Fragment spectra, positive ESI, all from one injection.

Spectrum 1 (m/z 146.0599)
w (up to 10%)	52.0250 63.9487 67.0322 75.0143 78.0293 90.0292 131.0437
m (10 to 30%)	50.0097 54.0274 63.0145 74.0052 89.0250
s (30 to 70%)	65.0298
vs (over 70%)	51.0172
The ion is C9H8NO+. Much of the strong signal is not assigned to this ion. RT 64 s.

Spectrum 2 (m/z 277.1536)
m (10 to 30%)	51.0157 55.0076 57.0139 65.0281 92.0329 [C2H6NO3+] 96.0155 115.0207 117.0393 147.0179 154.0384 186.0338
s (30 to 70%)	107.0326
vs (over 70%)	77.0264 91.0418
C15H21N2O3+; most likely C15H20N2O3 as [M+H]+. No structure assigned. Class: Carboxylic acids and derivatives. This scan alone may not settle the call. RT 68 s.
Candidates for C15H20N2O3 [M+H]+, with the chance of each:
Cyclo(Tyr-Leu), CC(C)CC1NC(=O)C(Cc2ccc(O)cc2)NC1=O, p=0.22
not listed, p=0.78

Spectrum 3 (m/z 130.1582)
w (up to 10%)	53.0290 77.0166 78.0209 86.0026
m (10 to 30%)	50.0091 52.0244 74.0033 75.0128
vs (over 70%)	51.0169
The ion is C8H20N+. Much of the strong signal is not assigned to this ion. RT 58 s.

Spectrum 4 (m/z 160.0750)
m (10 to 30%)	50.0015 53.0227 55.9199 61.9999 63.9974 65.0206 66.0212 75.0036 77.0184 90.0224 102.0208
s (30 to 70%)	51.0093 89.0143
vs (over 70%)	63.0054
The ion is C10H10NO+. This scan alone may not settle the call. Much of the strong signal is not assigned to this ion. RT 88 s.

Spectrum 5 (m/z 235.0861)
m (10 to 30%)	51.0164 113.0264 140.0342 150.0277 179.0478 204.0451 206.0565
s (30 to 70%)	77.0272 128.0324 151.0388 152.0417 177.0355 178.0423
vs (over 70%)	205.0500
The ion is C15H11N2O+. This scan alone may not settle the call. Much of the strong signal is not assigned to this ion. RT 82 s.

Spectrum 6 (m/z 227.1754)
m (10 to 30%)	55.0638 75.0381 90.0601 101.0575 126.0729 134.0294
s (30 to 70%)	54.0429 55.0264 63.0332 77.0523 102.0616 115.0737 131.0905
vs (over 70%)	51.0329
Ion formula probably C12H23N2O2+. This scan alone may not settle the call. Much of the strong signal is not assigned to this ion. RT 87 s.

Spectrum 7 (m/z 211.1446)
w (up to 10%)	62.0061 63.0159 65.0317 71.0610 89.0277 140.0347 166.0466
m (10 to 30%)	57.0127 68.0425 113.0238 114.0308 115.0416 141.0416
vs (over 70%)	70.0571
Ion formula probably C11H19N2O2+. This scan alone may not settle the call. Much of the strong signal is not assigned to this ion. RT 66 s.

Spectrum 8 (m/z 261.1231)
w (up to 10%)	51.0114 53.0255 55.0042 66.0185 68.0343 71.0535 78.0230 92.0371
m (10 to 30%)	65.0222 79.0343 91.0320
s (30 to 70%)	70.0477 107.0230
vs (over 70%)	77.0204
The ion is C14H17N2O3+. This scan alone may not settle the call. Much of the strong signal is not assigned to this ion. RT 56 s.

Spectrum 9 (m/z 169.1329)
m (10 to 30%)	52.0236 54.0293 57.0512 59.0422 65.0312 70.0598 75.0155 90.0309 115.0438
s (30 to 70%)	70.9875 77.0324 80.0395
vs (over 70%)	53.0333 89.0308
Ion formula probably C9H17N2O+. This ion alone may not settle the call. Much of the strong signal is not assigned to this ion. RT 59 s.

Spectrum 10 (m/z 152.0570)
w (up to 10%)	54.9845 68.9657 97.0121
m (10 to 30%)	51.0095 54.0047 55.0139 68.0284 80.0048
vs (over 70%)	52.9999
Ion formula probably C5H6N5O+. This scan alone may not settle the call. Much of the strong signal is not assigned to this ion. RT 76 s.

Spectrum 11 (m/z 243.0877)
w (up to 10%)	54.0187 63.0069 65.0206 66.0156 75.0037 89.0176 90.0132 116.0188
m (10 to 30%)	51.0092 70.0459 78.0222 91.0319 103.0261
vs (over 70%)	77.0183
The ion is C12H11N4O2+. This scan alone may not settle the call. Much of the strong signal is not assigned to this ion. RT 77 s.

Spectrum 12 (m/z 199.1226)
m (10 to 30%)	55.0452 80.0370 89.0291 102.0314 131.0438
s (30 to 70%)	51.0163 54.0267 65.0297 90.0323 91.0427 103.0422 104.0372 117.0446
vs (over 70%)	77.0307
The ion is C13H15N2+. This scan alone may not settle the call. Much of the strong signal is not assigned to this ion. RT 70 s.

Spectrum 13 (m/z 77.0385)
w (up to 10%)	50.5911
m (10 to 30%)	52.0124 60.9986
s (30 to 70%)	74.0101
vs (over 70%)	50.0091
The ion is C6H5+. Possibly formed in the source. Much of the strong signal is not assigned to this ion. RT 62 s.

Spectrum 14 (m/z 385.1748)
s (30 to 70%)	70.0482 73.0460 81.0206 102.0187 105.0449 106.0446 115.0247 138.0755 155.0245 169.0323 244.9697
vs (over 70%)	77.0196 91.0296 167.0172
Ion formula probably C21H25N2O5+. This ion alone may not settle the call. RT 88 s.

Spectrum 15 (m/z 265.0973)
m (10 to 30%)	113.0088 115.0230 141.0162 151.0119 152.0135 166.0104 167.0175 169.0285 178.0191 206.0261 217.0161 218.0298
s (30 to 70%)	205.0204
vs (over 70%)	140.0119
Ion formula probably C16H13N2O2+. This scan alone may not settle the call. Much of the strong signal is not assigned to this ion. RT 75 s.

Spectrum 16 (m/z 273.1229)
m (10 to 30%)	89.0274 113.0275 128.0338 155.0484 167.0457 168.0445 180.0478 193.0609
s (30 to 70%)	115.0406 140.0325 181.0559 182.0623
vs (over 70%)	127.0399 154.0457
The ion is C15H17N2O3+. This scan alone may not settle the call. RT 59 s.

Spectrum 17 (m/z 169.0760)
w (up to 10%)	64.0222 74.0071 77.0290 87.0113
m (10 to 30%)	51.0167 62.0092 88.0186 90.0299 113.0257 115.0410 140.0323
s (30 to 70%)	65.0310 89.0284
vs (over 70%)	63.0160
The ion is C11H9N2+. This scan alone may not settle the call. Much of the strong signal is not assigned to this ion. RT 62 s.

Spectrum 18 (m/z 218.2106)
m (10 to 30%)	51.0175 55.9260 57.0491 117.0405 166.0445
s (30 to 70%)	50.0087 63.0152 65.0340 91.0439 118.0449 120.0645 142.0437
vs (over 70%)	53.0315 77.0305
Ion formula probably C12H28NO2+. This scan alone may not settle the call. Much of the strong signal is not assigned to this ion. RT 81 s.

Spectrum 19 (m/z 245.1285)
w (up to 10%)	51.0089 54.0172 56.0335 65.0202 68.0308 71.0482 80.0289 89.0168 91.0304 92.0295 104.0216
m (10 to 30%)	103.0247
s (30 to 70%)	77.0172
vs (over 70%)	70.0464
Ion formula probably C14H17N2O2+. This scan alone may not settle the call. Much of the strong signal is not assigned to this ion. RT 75 s.

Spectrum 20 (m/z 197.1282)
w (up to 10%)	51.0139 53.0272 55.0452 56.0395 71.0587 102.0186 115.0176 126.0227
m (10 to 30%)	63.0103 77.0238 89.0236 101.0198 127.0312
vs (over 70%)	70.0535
Ion formula probably C10H17N2O2+. Class: Carboxylic acids and derivatives. This scan alone may not settle the call. RT 55 s.
Candidates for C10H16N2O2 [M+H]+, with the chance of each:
2-(pyrrolidine-1-carbonyl)pyrrolidine-1-carbaldehyde, O=CN1CCCC1C(=O)N1CCCC1, p=0.13
not listed, p=0.87

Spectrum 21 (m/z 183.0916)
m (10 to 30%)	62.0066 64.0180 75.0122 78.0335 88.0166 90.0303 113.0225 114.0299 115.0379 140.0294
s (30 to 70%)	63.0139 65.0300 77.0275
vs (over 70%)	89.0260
Ion formula probably C12H11N2+. This scan alone may not settle the call. Much of the strong signal is not assigned to this ion. RT 67 s.

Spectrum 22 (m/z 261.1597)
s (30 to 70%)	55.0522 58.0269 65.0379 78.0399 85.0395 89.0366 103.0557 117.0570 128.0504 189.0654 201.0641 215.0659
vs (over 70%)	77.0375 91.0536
Ion formula probably C15H21N2O2+. This scan alone may not settle the call. Much of the strong signal is not assigned to this ion. RT 89 s.

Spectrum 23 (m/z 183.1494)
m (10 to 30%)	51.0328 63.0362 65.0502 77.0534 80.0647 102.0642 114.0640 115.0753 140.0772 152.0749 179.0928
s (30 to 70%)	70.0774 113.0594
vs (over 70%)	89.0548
Ion formula probably C10H19N2O+. This scan alone may not settle the call. Much of the strong signal is not assigned to this ion. RT 69 s.

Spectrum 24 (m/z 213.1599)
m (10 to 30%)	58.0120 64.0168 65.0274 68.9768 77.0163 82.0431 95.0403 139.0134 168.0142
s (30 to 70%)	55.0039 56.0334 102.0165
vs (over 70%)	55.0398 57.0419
Ion formula probably C11H21N2O2+. This scan alone may not settle the call. Much of the strong signal is not assigned to this ion. RT 76 s.

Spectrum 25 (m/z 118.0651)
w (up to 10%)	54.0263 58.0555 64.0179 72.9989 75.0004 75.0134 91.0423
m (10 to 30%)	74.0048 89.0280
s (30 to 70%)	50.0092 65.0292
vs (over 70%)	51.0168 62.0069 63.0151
Ion formula probably C8H8N+. Much of the strong signal is not assigned to this ion. RT 83 s.

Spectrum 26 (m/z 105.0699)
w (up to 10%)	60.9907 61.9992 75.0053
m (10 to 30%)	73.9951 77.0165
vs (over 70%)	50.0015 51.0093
Ion formula probably C8H9+. Much of the strong signal is not assigned to this ion. RT 85 s.

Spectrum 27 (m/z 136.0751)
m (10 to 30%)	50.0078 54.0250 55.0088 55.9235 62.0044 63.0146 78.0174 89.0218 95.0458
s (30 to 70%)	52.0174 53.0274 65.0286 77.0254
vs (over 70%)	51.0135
Ion formula probably C8H10NO+. Much of the strong signal is not assigned to this ion. RT 57 s.

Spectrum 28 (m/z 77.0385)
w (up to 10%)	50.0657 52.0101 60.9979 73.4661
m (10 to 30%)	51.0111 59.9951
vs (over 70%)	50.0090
Ion formula probably C6H5+. This ion alone may not settle the call. Much of the strong signal is not assigned to this ion. RT 60 s.

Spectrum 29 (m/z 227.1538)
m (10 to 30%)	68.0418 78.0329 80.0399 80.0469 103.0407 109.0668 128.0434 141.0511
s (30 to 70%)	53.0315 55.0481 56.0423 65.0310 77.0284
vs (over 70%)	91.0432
Ion formula probably C15H19N2+. This scan alone may not settle the call. Much of the strong signal is not assigned to this ion. RT 82 s.

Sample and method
Source: Antarctic bacteria
MS platform: Agilent QTOF
Study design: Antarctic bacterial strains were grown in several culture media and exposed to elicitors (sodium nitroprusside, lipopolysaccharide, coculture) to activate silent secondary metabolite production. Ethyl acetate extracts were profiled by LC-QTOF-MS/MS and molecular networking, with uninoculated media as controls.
Medium: M2
Project: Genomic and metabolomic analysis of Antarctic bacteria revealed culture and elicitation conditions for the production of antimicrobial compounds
Tags: Metabolome, Antarctic, Bacteria
